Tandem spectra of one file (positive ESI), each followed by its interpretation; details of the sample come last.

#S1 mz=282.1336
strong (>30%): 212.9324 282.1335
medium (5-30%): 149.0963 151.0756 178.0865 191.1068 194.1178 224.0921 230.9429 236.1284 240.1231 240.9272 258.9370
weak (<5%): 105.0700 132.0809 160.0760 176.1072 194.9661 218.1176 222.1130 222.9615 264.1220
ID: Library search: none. No confident formula. Small ions: 149.0963 C10H13O+, 132.0809 C9H10N+, 105.0700 C8H9+. Eluted at 42 s.

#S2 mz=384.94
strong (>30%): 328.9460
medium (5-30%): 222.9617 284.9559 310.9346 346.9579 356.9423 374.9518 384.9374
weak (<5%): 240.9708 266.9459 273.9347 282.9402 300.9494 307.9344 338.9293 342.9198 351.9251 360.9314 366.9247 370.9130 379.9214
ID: Reads as inorganic or metal-containing ion. Eluted at 49 s.

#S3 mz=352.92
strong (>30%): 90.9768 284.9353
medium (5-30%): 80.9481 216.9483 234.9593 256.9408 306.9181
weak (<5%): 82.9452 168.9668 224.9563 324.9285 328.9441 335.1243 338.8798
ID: Reads as inorganic or metal-containing ion. Eluted at 39 s.

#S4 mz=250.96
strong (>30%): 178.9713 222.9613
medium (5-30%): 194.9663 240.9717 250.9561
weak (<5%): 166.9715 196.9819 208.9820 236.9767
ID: Reads as inorganic or metal-containing ion. Eluted at 40 s.

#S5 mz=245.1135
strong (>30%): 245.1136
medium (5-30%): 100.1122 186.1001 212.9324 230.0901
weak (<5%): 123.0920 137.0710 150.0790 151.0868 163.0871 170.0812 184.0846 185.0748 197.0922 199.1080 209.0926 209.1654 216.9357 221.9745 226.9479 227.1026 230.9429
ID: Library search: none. No confident formula. Small ions: 100.1122 C6H14N+. Eluted at 41 s.

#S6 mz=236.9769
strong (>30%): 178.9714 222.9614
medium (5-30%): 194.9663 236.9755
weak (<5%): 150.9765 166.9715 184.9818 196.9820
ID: Reads as inorganic or metal-containing ion. Eluted at 47 s.

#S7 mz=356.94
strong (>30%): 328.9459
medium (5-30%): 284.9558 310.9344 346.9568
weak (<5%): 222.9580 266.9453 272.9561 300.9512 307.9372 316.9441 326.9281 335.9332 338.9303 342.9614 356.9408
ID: Reads as inorganic or metal-containing ion. Eluted at 45 s.

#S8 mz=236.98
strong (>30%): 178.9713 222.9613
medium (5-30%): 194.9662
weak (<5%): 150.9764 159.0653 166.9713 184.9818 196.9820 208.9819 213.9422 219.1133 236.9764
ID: Reads as inorganic or metal-containing ion. Eluted at 42 s.

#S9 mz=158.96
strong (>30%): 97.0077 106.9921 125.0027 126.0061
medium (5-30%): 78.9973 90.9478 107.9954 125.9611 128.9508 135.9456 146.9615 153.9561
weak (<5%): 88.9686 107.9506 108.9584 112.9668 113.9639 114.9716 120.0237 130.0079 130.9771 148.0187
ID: Reads as inorganic or metal-containing ion. This scan alone may not settle the call. Eluted at 50 s.

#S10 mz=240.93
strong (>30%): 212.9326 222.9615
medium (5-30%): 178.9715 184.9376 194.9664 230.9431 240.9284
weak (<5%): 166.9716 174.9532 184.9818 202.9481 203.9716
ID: Reads as inorganic or metal-containing ion. Eluted at 50 s.

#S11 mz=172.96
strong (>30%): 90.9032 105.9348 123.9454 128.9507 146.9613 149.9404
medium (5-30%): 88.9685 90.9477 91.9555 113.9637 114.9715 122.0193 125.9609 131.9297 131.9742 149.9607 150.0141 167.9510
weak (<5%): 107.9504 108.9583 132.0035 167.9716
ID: Reads as inorganic or metal-containing ion. Eluted at 44 s.

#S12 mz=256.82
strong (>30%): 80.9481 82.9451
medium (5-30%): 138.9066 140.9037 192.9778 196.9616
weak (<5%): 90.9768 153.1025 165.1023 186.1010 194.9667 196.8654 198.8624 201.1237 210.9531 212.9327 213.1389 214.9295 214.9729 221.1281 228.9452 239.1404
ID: Reads as inorganic or metal-containing ion. Eluted at 39 s.

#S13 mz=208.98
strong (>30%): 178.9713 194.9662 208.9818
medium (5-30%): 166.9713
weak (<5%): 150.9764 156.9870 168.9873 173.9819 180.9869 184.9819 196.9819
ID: Reads as inorganic or metal-containing ion. Eluted at 44 s.

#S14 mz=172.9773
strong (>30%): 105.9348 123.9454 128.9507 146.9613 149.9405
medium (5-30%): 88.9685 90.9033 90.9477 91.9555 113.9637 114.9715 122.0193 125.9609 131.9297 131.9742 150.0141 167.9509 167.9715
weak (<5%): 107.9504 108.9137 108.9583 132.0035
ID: Reads as inorganic or metal-containing ion. Eluted at 45 s.

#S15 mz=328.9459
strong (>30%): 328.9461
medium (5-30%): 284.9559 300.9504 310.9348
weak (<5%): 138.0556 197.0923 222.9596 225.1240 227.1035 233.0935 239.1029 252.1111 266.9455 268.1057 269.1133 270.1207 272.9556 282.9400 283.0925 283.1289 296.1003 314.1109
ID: Reads as inorganic or metal-containing ion. This scan alone may not settle the call. Eluted at 51 s.

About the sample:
Organism listed for the study: Pseudonitzschia
MS platform: Q-Exactive
Sample: extract: unfiltered; material: coastal seawater dissolved organic matter; setting: coastal seawater site
Dataset: Pseudonitzschia Metabolomes
